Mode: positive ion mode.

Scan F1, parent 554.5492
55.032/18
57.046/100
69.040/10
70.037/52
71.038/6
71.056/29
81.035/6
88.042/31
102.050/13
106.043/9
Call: Ion formula probably C35H72NO3+. This scan alone may not settle the call. Some main peaks are unassigned, so the spectrum may be mixed. Elutes at 2.5 min.

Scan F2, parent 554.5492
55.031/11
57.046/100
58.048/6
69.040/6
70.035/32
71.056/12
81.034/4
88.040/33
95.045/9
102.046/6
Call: Ion formula probably C35H72NO3+. This scan alone may not settle the call. Some main peaks are unassigned, so the spectrum may be mixed. Elutes at 2.5 min.

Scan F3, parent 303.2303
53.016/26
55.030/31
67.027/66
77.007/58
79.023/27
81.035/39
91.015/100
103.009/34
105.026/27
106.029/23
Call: Ion formula probably C18H32NaO2+. This ion alone may not settle the call. Some main peaks are unassigned, so the spectrum may be mixed. Elutes at 2.5 min.

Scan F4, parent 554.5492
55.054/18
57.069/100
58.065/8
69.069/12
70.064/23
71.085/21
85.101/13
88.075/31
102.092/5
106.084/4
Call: Ion formula probably C35H72NO3+. Elutes at 2.5 min.
Peak formulas, by exact mass: 55.054 = C4H7+; 57.069 = C4H9+; 69.069 = C5H9+; 71.085 = C5H11+; 85.101 = C6H13+

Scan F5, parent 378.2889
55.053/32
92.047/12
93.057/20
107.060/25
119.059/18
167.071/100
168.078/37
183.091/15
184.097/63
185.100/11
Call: Small ions: 55.053 C4H7+. Formula: undetermined. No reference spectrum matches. Elutes at 2.5 min.

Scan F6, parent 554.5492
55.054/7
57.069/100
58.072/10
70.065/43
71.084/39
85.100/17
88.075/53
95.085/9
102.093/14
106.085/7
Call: Ion formula probably C35H72NO3+. Elutes at 2.5 min.
Peak formulas, by exact mass: 55.054 = C4H7+; 57.069 = C4H9+; 71.084 = C5H11+; 85.100 = C6H13+; 95.085 = C7H11+

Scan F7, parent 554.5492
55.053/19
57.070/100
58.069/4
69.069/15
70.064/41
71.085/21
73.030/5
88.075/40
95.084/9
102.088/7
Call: Ion formula probably C35H72NO3+. Elutes at 2.6 min.
Peak formulas, by exact mass: 55.053 = C4H7+; 57.070 = C4H9+; 69.069 = C5H9+; 71.085 = C5H11+; 73.030 = C3H5O2+; 95.084 = C7H11+

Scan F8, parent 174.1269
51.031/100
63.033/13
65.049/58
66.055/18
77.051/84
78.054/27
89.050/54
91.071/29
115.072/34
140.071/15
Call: Composition C12H16N+; not identified further. This scan alone may not settle the call. Some main peaks are unassigned, so the spectrum may be mixed. Elutes at 2.6 min.

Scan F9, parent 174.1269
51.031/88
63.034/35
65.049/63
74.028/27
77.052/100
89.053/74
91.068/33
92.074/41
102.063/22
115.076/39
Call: Composition C12H16N+; not identified further. This scan alone may not settle the call. Some main peaks are unassigned, so the spectrum may be mixed. Elutes at 2.6 min.

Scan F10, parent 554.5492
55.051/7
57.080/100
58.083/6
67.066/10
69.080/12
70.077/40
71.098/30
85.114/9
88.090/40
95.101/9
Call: Ion formula probably C35H72NO3+. This scan alone may not settle the call. Some main peaks are unassigned, so the spectrum may be mixed. Elutes at 2.6 min.

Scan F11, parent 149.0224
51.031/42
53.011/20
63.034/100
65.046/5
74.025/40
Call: Ion formula probably C8H5O3+. Some main peaks are unassigned, so the spectrum may be mixed. Elutes at 2.6 min.

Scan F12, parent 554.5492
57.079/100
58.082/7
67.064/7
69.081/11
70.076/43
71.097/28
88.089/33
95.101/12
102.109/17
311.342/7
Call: Ion formula probably C35H72NO3+. This scan alone may not settle the call. Some main peaks are unassigned, so the spectrum may be mixed. Elutes at 2.6 min.

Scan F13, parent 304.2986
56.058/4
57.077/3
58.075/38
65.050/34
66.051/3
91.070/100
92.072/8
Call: Composition C21H38N+; not identified further. Some main peaks are unassigned, so the spectrum may be mixed. Elutes at 2.6 min.

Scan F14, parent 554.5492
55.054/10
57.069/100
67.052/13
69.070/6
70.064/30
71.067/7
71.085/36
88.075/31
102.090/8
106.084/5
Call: Ion formula probably C35H72NO3+. Elutes at 2.6 min.
Peak formulas, by exact mass: 55.054 = C4H7+; 57.069 = C4H9+; 67.052 = C5H7+; 69.070 = C5H9+; 71.085 = C5H11+

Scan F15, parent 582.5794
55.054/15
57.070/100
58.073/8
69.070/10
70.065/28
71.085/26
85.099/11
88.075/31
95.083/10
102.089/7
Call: Candidate ion formulas, none certain: C37H76NO3+ (63% of fragment height). Top candidate: [M+H]+ of C37H75NO3. Assuming C37H76NO3+: assigned ions: 88.075 C4H10NO+, 71.085 C5H11+, 70.065 C4H8N+, 69.070 C5H9+, 57.070 C4H9+, 55.054 C4H7+. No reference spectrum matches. Elutes at 2.6 min.

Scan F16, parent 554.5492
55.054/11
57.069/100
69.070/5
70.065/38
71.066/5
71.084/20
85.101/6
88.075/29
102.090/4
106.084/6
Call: Ion formula probably C35H72NO3+. Elutes at 2.6 min.
Peak formulas, by exact mass: 55.054 = C4H7+; 57.069 = C4H9+; 69.070 = C5H9+; 71.084 = C5H11+; 85.101 = C6H13+

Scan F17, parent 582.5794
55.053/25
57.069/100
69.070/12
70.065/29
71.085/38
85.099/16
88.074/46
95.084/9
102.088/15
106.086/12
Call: Candidate ion formulas, none certain: C37H76NO3+ (74% of fragment height). Top candidate: [M+H]+ of C37H75NO3. Assuming C37H76NO3+: fragments: 106.086 C4H12NO2+, 95.084 C7H11+, 88.074 C4H10NO+, 71.085 C5H11+, 70.065 C4H8N+, 69.070 C5H9+, 57.069 C4H9+, 55.053 C4H7+. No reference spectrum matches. Elutes at 2.6 min.

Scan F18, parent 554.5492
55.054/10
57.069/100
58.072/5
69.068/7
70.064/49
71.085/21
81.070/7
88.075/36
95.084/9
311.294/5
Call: Ion formula probably C35H72NO3+. Elutes at 2.6 min.
Peak formulas, by exact mass: 55.054 = C4H7+; 57.069 = C4H9+; 71.085 = C5H11+; 81.070 = C6H9+; 95.084 = C7H11+; 311.294 = C20H39O2+

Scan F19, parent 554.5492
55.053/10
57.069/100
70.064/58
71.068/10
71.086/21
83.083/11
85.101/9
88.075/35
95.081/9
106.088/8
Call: Ion formula probably C35H72NO3+. Elutes at 2.7 min.
Peak formulas, by exact mass: 55.053 = C4H7+; 57.069 = C4H9+; 71.086 = C5H11+; 85.101 = C6H13+

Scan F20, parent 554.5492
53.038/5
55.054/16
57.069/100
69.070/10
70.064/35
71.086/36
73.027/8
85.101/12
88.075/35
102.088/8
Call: Ion formula probably C35H72NO3+. Elutes at 2.7 min.
Peak formulas, by exact mass: 53.038 = C4H5+; 55.054 = C4H7+; 57.069 = C4H9+; 69.070 = C5H9+; 71.086 = C5H11+; 73.027 = C3H5O2+; 85.101 = C6H13+

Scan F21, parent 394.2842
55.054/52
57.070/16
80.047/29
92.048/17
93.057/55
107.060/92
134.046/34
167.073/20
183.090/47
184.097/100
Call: Small ions: 57.070 C4H9+, 55.054 C4H7+. Formula: undetermined. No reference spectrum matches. Elutes at 2.7 min.

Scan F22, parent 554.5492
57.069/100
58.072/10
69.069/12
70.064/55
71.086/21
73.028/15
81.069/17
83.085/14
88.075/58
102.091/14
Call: Ion formula probably C35H72NO3+. Elutes at 2.7 min.
Peak formulas, by exact mass: 57.069 = C4H9+; 69.069 = C5H9+; 71.086 = C5H11+; 73.028 = C3H5O2+; 81.069 = C6H9+; 83.085 = C6H11+

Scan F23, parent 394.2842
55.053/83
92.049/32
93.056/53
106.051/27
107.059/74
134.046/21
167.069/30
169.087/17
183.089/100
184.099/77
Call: Small ions: 92.049 C6H6N+, 55.053 C4H7+. Formula: undetermined. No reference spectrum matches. Elutes at 2.7 min.

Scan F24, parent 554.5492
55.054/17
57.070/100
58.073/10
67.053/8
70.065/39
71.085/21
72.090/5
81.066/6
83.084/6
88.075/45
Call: Ion formula probably C35H72NO3+. Elutes at 2.7 min.
Peak formulas, by exact mass: 55.054 = C4H7+; 57.070 = C4H9+; 67.053 = C5H7+; 71.085 = C5H11+; 83.084 = C6H11+

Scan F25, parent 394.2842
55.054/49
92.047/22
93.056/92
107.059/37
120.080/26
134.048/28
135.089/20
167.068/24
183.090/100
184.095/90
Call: Small ions: 55.054 C4H7+. Formula: undetermined. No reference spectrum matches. Elutes at 2.7 min.

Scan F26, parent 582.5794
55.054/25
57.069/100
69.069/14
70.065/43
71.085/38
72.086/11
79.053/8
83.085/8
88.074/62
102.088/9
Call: Candidate ion formulas, none certain: C37H76NO3+ (67% of fragment height). Top candidate: [M+H]+ of C37H75NO3. Assuming C37H76NO3+: assigned ions: 88.074 C4H10NO+, 83.085 C6H11+, 79.053 C6H7+, 71.085 C5H11+, 70.065 C4H8N+, 69.069 C5H9+, 57.069 C4H9+, 55.054 C4H7+. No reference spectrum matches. Elutes at 2.7 min.

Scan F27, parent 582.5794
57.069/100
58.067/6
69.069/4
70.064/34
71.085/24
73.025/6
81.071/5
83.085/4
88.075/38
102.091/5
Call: Candidate ion formulas, none certain: C37H76NO3+ (73% of fragment height). Top candidate: [M+H]+ of C37H75NO3. Assuming C37H76NO3+: main product ions: 102.091 C5H12NO+, 88.075 C4H10NO+, 83.085 C6H11+, 81.071 C6H9+, 71.085 C5H11+, 70.064 C4H8N+, 69.069 C5H9+, 57.069 C4H9+. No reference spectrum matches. Elutes at 2.7 min.

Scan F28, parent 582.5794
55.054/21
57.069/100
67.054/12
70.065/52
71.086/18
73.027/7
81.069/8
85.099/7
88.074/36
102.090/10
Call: Candidate ion formulas, none certain: C37H76NO3+ (88% of fragment height). Top candidate: [M+H]+ of C37H75NO3. Assuming C37H76NO3+: fragment formulas: 102.090 C5H12NO+, 88.074 C4H10NO+, 85.099 C6H13+, 81.069 C6H9+, 73.027 C3H5O2+, 71.086 C5H11+, 70.065 C4H8N+, 67.054 C5H7+, 57.069 C4H9+, 55.054 C4H7+. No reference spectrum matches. Elutes at 2.8 min.

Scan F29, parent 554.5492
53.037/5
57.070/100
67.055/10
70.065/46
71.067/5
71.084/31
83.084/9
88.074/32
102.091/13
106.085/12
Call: Ion formula probably C35H72NO3+. Elutes at 2.8 min.
Peak formulas, by exact mass: 57.070 = C4H9+; 67.055 = C5H7+; 71.084 = C5H11+; 83.084 = C6H11+

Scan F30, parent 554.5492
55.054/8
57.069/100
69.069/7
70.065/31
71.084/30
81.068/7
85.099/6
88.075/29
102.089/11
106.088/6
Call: Ion formula probably C35H72NO3+. Elutes at 2.8 min.
Peak formulas, by exact mass: 55.054 = C4H7+; 57.069 = C4H9+; 69.069 = C5H9+; 71.084 = C5H11+; 85.099 = C6H13+

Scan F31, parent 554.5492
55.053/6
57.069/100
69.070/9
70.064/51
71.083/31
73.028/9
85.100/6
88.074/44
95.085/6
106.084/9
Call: Ion formula probably C35H72NO3+. Elutes at 2.8 min.
Peak formulas, by exact mass: 55.053 = C4H7+; 57.069 = C4H9+; 69.070 = C5H9+; 73.028 = C3H5O2+; 85.100 = C6H13+; 95.085 = C7H11+

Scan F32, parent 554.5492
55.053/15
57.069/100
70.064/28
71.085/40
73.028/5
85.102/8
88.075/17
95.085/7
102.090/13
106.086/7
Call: Ion formula probably C35H72NO3+. Elutes at 2.8 min.
Peak formulas, by exact mass: 55.053 = C4H7+; 57.069 = C4H9+; 71.085 = C5H11+; 73.028 = C3H5O2+; 85.102 = C6H13+; 95.085 = C7H11+

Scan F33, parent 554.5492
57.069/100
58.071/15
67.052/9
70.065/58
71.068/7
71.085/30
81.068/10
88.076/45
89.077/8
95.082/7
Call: Ion formula probably C35H72NO3+. Elutes at 2.8 min.
Peak formulas, by exact mass: 57.069 = C4H9+; 71.085 = C5H11+; 81.068 = C6H9+

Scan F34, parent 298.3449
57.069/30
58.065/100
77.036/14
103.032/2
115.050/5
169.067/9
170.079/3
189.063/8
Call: Composition C20H44N+; not identified further. This scan alone may not settle the call. Elutes at 2.8 min.
Peak formulas, by exact mass: 57.069 = C4H9+; 58.065 = C3H8N+

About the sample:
Organism: Antarctic bacteria
Instrument: Agilent QTOF
Study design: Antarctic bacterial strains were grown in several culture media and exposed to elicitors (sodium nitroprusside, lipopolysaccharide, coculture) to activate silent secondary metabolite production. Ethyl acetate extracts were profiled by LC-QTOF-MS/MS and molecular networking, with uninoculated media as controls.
Medium: ISP2
Title: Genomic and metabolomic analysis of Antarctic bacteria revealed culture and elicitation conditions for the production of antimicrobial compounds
Tags: Metabolome, Antarctic, Bacteria
